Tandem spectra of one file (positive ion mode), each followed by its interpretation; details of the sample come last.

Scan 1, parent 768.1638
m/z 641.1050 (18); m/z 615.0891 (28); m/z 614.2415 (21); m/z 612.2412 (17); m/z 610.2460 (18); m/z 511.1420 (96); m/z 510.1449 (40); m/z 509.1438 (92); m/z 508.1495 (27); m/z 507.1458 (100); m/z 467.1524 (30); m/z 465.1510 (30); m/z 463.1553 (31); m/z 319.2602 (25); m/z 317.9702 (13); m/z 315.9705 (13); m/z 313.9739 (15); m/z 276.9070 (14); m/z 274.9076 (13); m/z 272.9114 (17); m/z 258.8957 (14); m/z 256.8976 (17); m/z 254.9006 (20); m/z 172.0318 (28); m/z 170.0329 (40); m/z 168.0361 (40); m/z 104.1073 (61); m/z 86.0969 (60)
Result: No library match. No formula scored well. By mass alone: 104.1073 C5H14NO+, 86.0969 C5H12N+. Commonly read as 104.1073 (choline), 86.0969 (leucine or isoleucine immonium), though other structures fit. Eluted at 1336 s.

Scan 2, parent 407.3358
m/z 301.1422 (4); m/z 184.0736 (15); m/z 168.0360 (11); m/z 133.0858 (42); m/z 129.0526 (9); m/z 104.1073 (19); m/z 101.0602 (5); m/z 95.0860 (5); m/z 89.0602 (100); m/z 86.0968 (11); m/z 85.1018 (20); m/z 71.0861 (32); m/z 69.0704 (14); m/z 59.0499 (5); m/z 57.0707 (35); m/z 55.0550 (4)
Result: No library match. No formula scored well. By mass alone: 104.1073 C5H14NO+, 101.0602 C5H9O2+, 89.0602 C4H9O2+, 86.0968 C5H12N+, 85.1018 C6H13+, 71.0861 C5H11+, 69.0704 C5H9+, 57.0707 C4H9+. Commonly read as 104.1073 (choline), 89.0602 (polyethylene glycol unit), though other structures fit. Eluted at 1336 s.

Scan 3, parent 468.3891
m/z 283.1759 (4) (C12H27O7+ (C12H27N lost)); m/z 264.9954 (4); m/z 212.0261 (13); m/z 184.0734 (20); m/z 177.1127 (12); m/z 133.0859 (55); m/z 123.0418 (5); m/z 104.1073 (56); m/z 102.0638 (4); m/z 101.0601 (36) (C5H9O2+); m/z 97.1016 (5) (C7H13+); m/z 89.0602 (100); m/z 86.0969 (5); m/z 85.1019 (19) (C6H13+); m/z 71.0861 (29) (C5H11+); m/z 69.0704 (5) (C5H9+); m/z 59.0498 (9) (C3H7O+); m/z 57.0706 (25) (C4H9+)
Result: Tentative composition C24H54NO7+. Likely class: Organooxygen compounds. Eluted at 1337 s.

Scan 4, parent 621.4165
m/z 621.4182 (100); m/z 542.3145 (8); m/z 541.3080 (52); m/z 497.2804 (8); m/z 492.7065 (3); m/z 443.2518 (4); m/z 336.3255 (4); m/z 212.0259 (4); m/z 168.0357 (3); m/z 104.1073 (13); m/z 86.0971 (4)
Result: Composition C30H62NaO11+; not identified further. This ion alone may not settle the call. Eluted at 1342 s.

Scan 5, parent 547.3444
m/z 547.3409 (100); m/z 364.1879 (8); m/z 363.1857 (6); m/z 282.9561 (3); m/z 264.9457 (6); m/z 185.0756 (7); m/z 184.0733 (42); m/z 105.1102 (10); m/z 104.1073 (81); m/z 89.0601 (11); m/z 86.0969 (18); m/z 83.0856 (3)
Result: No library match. No formula scored well. By mass alone: 104.1073 C5H14NO+, 89.0601 C4H9O2+, 86.0969 C5H12N+. Commonly read as 104.1073 (choline), though other structures fit. Eluted at 1342 s.

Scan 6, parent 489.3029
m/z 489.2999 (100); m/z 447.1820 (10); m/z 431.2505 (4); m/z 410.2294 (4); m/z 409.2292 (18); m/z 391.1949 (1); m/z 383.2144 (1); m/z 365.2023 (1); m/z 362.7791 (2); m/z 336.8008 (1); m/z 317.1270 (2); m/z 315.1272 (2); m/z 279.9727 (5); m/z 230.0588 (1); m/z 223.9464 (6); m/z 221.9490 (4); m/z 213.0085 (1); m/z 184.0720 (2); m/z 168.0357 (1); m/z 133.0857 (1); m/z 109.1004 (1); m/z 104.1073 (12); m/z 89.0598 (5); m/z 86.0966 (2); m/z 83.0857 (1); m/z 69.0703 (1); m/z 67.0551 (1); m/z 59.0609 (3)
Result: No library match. No formula scored well. By mass alone: 104.1073 C5H14NO+, 89.0598 C4H9O2+, 86.0966 C5H12N+, 83.0857 C6H11+, 69.0703 C5H9+, 59.0609 C2H7N2+. Commonly read as 104.1073 (choline), 89.0598 (polyethylene glycol unit), though other structures fit. Eluted at 1343 s.

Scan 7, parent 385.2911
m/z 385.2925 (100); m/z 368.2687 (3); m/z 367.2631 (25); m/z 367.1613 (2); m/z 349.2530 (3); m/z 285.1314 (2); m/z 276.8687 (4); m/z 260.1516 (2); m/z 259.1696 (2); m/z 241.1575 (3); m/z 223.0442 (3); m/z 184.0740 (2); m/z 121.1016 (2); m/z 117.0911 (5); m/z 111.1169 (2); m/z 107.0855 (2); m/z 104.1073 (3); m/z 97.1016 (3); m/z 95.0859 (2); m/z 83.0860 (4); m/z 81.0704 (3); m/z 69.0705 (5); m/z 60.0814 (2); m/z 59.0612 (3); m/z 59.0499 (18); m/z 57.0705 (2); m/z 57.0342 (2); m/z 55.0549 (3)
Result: Tentative composition C20H42NaO5+. This ion alone may not settle the call. Eluted at 1352 s.

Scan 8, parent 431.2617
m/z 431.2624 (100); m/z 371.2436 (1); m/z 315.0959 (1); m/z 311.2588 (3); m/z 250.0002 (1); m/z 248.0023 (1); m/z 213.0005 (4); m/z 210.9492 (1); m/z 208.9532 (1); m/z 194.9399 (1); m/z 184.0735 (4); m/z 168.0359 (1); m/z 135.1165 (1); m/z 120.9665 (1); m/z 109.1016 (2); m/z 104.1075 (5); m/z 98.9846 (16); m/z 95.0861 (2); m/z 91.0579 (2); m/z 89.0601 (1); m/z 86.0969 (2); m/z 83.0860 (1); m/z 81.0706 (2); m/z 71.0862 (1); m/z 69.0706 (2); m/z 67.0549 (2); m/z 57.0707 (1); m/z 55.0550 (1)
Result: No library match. No formula scored well. By mass alone: 109.1016 C8H13+, 104.1075 C5H14NO+, 95.0861 C7H11+, 86.0969 C5H12N+, 83.0860 C6H11+, 81.0706 C6H9+, 71.0862 C5H11+, 69.0706 C5H9+, 67.0549 C5H7+, 57.0707 C4H9+. Commonly read as 104.1075 (choline), though other structures fit. Eluted at 1358 s.

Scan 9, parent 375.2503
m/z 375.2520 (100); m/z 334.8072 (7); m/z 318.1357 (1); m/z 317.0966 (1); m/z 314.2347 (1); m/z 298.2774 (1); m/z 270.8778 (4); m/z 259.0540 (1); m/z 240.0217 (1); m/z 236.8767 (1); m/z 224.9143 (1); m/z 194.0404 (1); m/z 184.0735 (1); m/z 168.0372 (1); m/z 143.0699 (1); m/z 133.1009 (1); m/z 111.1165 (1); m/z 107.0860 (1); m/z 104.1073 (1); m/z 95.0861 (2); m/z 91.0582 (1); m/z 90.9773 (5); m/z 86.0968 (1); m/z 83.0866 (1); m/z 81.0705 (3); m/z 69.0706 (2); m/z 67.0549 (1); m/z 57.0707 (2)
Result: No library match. No formula scored well. By mass alone: 133.1009 C10H13+, 111.1165 C8H15+, 107.0860 C8H11+, 104.1073 C5H14NO+, 95.0861 C7H11+, 86.0968 C5H12N+, 81.0705 C6H9+, 69.0706 C5H9+, 67.0549 C5H7+. Commonly read as 104.1073 (choline), though other structures fit. Eluted at 1361 s.

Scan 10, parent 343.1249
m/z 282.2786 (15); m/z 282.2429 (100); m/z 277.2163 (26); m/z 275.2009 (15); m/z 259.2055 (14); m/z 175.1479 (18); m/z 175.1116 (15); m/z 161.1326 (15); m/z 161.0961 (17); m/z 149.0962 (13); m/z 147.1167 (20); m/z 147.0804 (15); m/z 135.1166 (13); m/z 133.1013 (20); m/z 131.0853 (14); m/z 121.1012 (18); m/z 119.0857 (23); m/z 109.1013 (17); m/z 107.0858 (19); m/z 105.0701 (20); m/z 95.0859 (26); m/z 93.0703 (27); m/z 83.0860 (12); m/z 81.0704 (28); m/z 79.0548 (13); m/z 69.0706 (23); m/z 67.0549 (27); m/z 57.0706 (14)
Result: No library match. No formula scored well. By mass alone: 161.1326 C12H17+, 147.1167 C11H15+, 135.1166 C10H15+, 133.1013 C10H13+, 131.0853 C10H11+, 121.1012 C9H13+, 119.0857 C9H11+, 109.1013 C8H13+, 107.0858 C8H11+, 105.0701 C8H9+, 95.0859 C7H11+, 93.0703 C7H9+, 83.0860 C6H11+, 81.0704 C6H9+, 79.0548 C6H7+, 69.0706 C5H9+, 67.0549 C5H7+, 57.0706 C4H9+. Eluted at 1367 s.

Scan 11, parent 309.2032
m/z 309.2035 (100) (precursor); m/z 294.8354 (5); m/z 294.1980 (4); m/z 291.1617 (5); m/z 221.1509 (7) (C12H22NaO2+ (C4H8O2 lost)); m/z 181.0857 (6); m/z 117.0912 (14) (C6H13O2+ (C10H17NaO2 lost)); m/z 111.1170 (4) (C8H15+ (C8H15NaO4 lost)); m/z 111.0417 (5) (C4H8NaO2+ (C12H22O2 lost)); m/z 81.0706 (5) (C6H9+); m/z 69.0706 (5) (C5H9+); m/z 59.0500 (89) (C3H7O+); m/z 57.0705 (4) (C4H9+); m/z 57.0343 (6) (C3H5O+)
Result: Tentatively 2,2,4-Trimethyl-1,3-pentadienol diisobutyrate, CC(C)C(=O)OCC(C)(C)C(OC(=O)C(C)C)C(C)C (C16H30O4, [M+Na]+). Eluted at 1368 s.
Ranked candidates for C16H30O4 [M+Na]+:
- 2,2,4-Trimethyl-1,3-pentadienol diisobutyrate, CC(C)C(=O)OCC(C)(C)C(OC(=O)C(C)C)C(C)C (51%)
- other (49%)

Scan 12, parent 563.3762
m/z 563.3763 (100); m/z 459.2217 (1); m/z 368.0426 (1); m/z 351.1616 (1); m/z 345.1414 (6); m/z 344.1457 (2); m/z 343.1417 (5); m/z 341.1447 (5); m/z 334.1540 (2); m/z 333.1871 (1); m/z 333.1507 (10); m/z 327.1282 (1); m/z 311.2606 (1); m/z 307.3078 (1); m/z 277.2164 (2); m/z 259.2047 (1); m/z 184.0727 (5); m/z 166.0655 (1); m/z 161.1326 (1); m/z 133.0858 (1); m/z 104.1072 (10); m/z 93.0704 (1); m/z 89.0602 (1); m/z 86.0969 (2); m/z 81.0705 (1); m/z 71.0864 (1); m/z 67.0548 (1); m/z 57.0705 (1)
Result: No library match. No formula scored well. By mass alone: 161.1326 C12H17+, 104.1072 C5H14NO+, 93.0704 C7H9+, 89.0602 C4H9O2+, 86.0969 C5H12N+, 81.0705 C6H9+, 71.0864 C5H11+, 67.0548 C5H7+, 57.0705 C4H9+. Commonly read as 104.1072 (choline), though other structures fit. Eluted at 1368 s.

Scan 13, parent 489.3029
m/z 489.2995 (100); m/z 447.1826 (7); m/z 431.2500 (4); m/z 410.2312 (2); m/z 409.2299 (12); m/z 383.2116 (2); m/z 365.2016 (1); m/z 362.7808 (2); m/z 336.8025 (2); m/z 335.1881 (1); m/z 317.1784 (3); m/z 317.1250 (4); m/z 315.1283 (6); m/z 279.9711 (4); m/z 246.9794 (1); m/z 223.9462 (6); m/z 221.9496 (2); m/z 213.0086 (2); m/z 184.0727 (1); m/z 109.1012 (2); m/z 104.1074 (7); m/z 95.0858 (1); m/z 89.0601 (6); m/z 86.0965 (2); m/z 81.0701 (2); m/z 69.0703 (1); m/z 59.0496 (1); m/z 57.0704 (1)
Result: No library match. No formula scored well. By mass alone: 109.1012 C8H13+, 104.1074 C5H14NO+, 95.0858 C7H11+, 89.0601 C4H9O2+, 86.0965 C5H12N+, 81.0701 C6H9+, 69.0703 C5H9+, 59.0496 C3H7O+, 57.0704 C4H9+. Commonly read as 104.1074 (choline), 89.0601 (polyethylene glycol unit), though other structures fit. Eluted at 1369 s.

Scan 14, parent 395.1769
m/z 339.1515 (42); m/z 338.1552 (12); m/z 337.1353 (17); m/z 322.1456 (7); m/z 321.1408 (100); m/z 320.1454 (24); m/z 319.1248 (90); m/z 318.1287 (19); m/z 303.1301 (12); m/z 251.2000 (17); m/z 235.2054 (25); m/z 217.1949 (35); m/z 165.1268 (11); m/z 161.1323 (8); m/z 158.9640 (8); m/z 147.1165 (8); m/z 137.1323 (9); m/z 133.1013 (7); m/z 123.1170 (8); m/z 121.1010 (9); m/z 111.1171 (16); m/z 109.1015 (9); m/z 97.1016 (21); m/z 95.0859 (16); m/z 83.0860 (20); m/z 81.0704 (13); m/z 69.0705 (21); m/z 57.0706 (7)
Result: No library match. No formula scored well. Mass differences fit C2H5NO2 to 320.1454. By mass alone: 161.1323 C12H17+, 137.1323 C10H17+, 133.1013 C10H13+, 123.1170 C9H15+, 121.1010 C9H13+, 111.1171 C8H15+, 109.1015 C8H13+, 97.1016 C7H13+, 95.0859 C7H11+, 83.0860 C6H11+, 81.0704 C6H9+, 69.0705 C5H9+, 57.0706 C4H9+. Eluted at 1379 s.

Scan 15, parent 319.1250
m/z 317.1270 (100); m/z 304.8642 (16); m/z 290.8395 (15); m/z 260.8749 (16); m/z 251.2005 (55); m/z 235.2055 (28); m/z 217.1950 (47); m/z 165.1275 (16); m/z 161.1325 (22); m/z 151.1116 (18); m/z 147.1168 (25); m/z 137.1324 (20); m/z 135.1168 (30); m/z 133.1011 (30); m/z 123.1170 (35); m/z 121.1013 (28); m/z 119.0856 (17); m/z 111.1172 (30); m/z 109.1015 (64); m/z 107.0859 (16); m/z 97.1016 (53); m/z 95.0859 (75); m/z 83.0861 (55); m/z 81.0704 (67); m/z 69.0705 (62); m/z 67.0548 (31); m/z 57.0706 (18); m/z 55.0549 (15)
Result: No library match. No formula scored well. By mass alone: 137.1324 C10H17+, 135.1168 C10H15+, 133.1011 C10H13+, 123.1170 C9H15+, 121.1013 C9H13+, 119.0856 C9H11+, 111.1172 C8H15+, 109.1015 C8H13+, 107.0859 C8H11+, 97.1016 C7H13+, 95.0859 C7H11+, 83.0861 C6H11+, 81.0704 C6H9+, 69.0705 C5H9+, 67.0548 C5H7+, 57.0706 C4H9+, 55.0549 C4H7+. Eluted at 1381 s.

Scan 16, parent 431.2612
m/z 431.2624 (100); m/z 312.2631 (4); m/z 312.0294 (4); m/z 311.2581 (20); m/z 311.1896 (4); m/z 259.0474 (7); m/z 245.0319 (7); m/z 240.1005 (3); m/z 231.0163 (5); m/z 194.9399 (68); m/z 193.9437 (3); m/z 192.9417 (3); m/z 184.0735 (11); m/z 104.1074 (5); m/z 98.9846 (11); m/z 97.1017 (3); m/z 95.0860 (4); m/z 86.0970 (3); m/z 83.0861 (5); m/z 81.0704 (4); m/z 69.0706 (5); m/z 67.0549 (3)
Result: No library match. No formula scored well. By mass alone: 104.1074 C5H14NO+, 95.0860 C7H11+, 83.0861 C6H11+, 81.0704 C6H9+, 69.0706 C5H9+. Eluted at 1384 s.

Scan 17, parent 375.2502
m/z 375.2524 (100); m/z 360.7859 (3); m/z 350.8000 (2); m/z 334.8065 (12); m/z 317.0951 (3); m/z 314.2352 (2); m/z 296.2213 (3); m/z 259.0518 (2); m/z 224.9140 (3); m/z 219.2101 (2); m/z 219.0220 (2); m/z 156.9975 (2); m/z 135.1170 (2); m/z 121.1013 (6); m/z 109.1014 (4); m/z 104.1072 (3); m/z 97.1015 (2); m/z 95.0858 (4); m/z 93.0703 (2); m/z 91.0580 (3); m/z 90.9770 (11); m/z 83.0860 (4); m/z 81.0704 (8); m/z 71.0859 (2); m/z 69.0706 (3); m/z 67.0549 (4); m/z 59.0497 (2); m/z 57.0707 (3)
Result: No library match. No formula scored well. By mass alone: 135.1170 C10H15+, 121.1013 C9H13+, 109.1014 C8H13+, 104.1072 C5H14NO+, 97.1015 C7H13+, 95.0858 C7H11+, 93.0703 C7H9+, 83.0860 C6H11+, 81.0704 C6H9+, 71.0859 C5H11+, 69.0706 C5H9+, 67.0549 C5H7+, 59.0497 C3H7O+, 57.0707 C4H9+. Commonly read as 104.1072 (choline), though other structures fit. Eluted at 1395 s.

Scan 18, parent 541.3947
m/z 483.2466 (33); m/z 483.1049 (8); m/z 359.1945 (7); m/z 341.3228 (13); m/z 340.3210 (29); m/z 327.1611 (4); m/z 283.2636 (7) (C18H35O2+); m/z 146.9820 (7); m/z 133.0859 (7) (C6H13O3+); m/z 123.1171 (12) (C9H15+); m/z 117.0913 (23) (C6H13O2+); m/z 104.1073 (50); m/z 101.0600 (20) (C5H9O2+); m/z 89.0603 (15) (C4H9O2+); m/z 86.0969 (9); m/z 59.0499 (100) (C3H7O+); m/z 57.0706 (8) (C4H9+); m/z 57.0342 (11) (C3H5O+)
Result: Tentatively PPG (9), CC(O)COC(C)COC(C)COC(C)COC(C)COC(C)COC(C)COC(C)COC(C)CO (C27H56O10, [M+H]+). Likely class: Organooxygen compounds. Eluted at 1400 s.
Ranked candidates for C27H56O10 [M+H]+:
- PPG (9), CC(O)COC(C)COC(C)COC(C)COC(C)COC(C)COC(C)COC(C)COC(C)CO (62%)
- other (38%)

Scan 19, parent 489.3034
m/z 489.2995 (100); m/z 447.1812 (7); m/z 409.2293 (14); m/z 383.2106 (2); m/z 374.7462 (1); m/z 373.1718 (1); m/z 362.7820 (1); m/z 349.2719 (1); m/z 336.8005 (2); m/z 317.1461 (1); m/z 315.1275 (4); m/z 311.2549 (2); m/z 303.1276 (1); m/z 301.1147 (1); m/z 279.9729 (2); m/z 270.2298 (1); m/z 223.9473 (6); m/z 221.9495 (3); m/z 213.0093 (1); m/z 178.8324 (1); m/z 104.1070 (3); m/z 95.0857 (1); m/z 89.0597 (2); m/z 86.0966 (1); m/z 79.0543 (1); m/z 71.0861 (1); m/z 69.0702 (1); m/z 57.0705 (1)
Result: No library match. No formula scored well. By mass alone: 104.1070 C5H14NO+, 95.0857 C7H11+, 89.0597 C4H9O2+, 86.0966 C5H12N+, 79.0543 C6H7+, 71.0861 C5H11+, 69.0702 C5H9+, 57.0705 C4H9+. Commonly read as 104.1070 (choline), though other structures fit. Eluted at 1400 s.

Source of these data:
Source: Bathymodiolus azoricus
Instrument: Q Exactive
Preparation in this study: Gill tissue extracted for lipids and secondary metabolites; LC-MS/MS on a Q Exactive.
This injection: material: gill tissue
Project: Bathymodiolus comp
Accession: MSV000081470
